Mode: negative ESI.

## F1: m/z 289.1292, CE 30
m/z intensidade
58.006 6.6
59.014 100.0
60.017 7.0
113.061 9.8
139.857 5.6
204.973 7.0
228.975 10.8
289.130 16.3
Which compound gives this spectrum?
Composition C13H21O7-; not identified further. This scan alone may not settle the call. Estimated probability 0.90. The spectrum may be mixed. It comes off at 13.6 min.

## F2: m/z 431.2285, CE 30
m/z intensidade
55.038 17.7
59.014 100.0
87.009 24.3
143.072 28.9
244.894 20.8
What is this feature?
Composition C21H35O9-; not identified further. This scan alone may not settle the call. Estimated probability 0.92. The spectrum may be mixed. It comes off at 13.6 min.

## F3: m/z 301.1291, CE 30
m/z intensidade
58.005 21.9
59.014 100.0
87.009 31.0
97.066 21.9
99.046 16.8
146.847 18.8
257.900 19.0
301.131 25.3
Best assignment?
Main product ions: 97.066 C6H9O-, 87.009 C3H3O3-, 59.014 C2H3O2-. Best ion formula, uncertain: C14H21O7-. Estimated probability 0.68. The spectrum may be mixed. It comes off at 13.6 min.

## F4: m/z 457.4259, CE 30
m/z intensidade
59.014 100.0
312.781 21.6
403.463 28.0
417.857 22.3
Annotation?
Best ion formula, uncertain: C28H57O4-. Estimated probability 0.85. The spectrum may be mixed. It comes off at 13.6 min.

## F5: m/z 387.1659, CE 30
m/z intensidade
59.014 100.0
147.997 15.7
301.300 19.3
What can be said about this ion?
Best ion formula, uncertain: C18H27O9-. Estimated probability 0.85. The spectrum may be mixed. It comes off at 13.6 min.

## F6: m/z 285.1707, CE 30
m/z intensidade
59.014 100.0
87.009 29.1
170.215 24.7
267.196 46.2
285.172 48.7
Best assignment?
Fragment formulas: 87.009 C3H3O3-, 59.014 C2H3O2-. Best ion formula, uncertain: C15H25O5-. Estimated probability 0.62. The spectrum may be mixed. It comes off at 13.6 min.

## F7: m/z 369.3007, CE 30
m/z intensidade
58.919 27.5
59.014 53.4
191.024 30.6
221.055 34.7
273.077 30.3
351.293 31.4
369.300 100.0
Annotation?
Best ion formula, uncertain: C22H41O4-. The spectrum may be mixed. It comes off at 13.6 min.

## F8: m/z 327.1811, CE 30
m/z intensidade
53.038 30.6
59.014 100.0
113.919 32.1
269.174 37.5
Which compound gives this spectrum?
Best ion formula, uncertain: C17H27O6-. The spectrum may be mixed. It comes off at 13.6 min.

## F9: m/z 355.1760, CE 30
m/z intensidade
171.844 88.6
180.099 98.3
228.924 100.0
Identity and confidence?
Best ion formula, uncertain: C18H27O7-. This scan alone may not settle the call. The spectrum may be mixed. It comes off at 13.6 min.

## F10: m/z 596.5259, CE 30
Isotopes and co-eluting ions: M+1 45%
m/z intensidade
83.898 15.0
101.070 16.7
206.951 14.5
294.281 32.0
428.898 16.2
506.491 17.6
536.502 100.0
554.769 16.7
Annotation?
Composition C36H70NO5-; not identified further. This scan alone may not settle the call. It comes off at 13.6 min.

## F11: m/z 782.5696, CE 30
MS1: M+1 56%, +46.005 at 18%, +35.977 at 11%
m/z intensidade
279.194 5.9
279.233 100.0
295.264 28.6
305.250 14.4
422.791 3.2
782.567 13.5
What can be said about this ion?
Fragments: 295.264 C19H35O2-, 279.233 C18H31O2-. C44H81NO8P-; most likely C44H82NO8P as [M-H]-. No structure assigned. Likely class: Glycerophospholipids. Estimated probability 0.99. It comes off at 13.6 min.

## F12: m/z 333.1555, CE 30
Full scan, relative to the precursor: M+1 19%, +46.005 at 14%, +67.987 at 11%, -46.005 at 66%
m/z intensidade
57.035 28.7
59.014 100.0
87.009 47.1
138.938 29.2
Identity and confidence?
Fragment formulas: 87.009 C3H3O3-, 59.014 C2H3O2-. Best ion formula, uncertain: C15H25O8-. Estimated probability 0.57. It comes off at 13.6 min.

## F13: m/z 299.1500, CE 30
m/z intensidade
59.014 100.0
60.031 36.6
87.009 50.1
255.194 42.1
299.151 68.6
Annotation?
Assigned ions: 87.009 C3H3O3-, 59.014 C2H3O2-. Best ion formula, uncertain: C15H23O6-. Estimated probability 0.82. The spectrum may be mixed. It comes off at 13.6 min.

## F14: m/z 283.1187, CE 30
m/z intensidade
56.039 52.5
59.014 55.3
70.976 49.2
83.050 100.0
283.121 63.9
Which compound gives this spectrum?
Best ion formula, uncertain: C14H19O6-. This scan alone may not settle the call. Estimated probability 0.90. The spectrum may be mixed. It comes off at 13.6 min.

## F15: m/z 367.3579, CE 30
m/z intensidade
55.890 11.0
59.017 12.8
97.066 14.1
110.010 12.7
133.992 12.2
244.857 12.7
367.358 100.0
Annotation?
Best ion formula, uncertain: C24H47O2-. The spectrum may be mixed. It comes off at 13.6 min.

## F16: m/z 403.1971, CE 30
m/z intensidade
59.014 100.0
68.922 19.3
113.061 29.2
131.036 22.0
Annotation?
Best ion formula, uncertain: C19H31O9-. Estimated probability 0.79. The spectrum may be mixed. It comes off at 13.6 min.

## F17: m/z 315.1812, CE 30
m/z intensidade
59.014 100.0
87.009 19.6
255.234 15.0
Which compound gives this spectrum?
Fragments: 87.009 C3H3O3-, 59.014 C2H3O2-. Best ion formula, uncertain: C16H27O6-. Estimated probability 0.66. The spectrum may be mixed. It comes off at 13.6 min.

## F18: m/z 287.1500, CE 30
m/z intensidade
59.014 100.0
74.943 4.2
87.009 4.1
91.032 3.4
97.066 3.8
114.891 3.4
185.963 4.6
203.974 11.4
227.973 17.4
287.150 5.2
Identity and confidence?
Best ion formula, uncertain: C14H23O6-. Estimated probability 0.57. The spectrum may be mixed. It comes off at 13.6 min.

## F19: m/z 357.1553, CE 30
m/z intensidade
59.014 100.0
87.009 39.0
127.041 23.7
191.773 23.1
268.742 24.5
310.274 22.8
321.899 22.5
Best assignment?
Best ion formula, uncertain: C17H25O8-. This scan alone may not settle the call. Estimated probability 0.89. The spectrum may be mixed. It comes off at 13.6 min.

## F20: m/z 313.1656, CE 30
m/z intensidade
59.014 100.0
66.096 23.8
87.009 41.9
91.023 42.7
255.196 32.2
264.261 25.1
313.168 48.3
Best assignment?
Best ion formula, uncertain: C16H25O6-. This scan alone may not settle the call. Estimated probability 0.87. The spectrum may be mixed. It comes off at 13.6 min.

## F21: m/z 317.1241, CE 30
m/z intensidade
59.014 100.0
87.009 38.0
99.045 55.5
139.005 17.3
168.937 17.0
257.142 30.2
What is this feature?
Composition C14H21O8-; not identified further. This scan alone may not settle the call. Estimated probability 0.93. The spectrum may be mixed. It comes off at 13.6 min.

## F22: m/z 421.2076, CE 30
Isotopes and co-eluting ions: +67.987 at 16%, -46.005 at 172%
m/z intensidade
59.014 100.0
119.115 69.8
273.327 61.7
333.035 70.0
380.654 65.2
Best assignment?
Best ion formula, uncertain: C19H33O10-. This scan alone may not settle the call. Much of the strong signal is not assigned to this ion. It comes off at 13.6 min.

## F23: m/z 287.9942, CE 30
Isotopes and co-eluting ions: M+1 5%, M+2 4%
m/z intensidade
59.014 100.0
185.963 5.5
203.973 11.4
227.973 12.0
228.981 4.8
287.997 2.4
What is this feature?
Formula candidates: C8H8N3O5P2- (76% of fragment height). If right, neutral C8H9N3O5P2, [M-H]-. If C8H8N3O5P2-: fragments: 227.973 C6H4N3O3P2-, 59.014 C2H3O2-. Mass differences fit C2H4O2 to 227.973. It comes off at 13.6 min.

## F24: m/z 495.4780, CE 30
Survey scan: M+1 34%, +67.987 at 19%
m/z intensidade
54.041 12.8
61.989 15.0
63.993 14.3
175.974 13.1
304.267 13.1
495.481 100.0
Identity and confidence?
Best ion formula, uncertain: C32H63O3-. It comes off at 13.6 min.

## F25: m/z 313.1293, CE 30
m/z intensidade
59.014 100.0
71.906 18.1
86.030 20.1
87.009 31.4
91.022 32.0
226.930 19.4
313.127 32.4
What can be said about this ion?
Best ion formula, uncertain: C15H21O7-. This scan alone may not settle the call. Estimated probability 0.71. The spectrum may be mixed. It comes off at 13.6 min.

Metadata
Species: Caenorhabditis elegans
Instrument: Thermo Orbitrap ID-X Tribrid
Method: negative mode lipidomics, C18
Medium: NGM plates with OP50, 51 mM NaCl
Time: day 1 adult
Genotype: wild type
Material: whole worms (day 1 adults)
Sample metadata: sample source: C.Elegans tissue
Study: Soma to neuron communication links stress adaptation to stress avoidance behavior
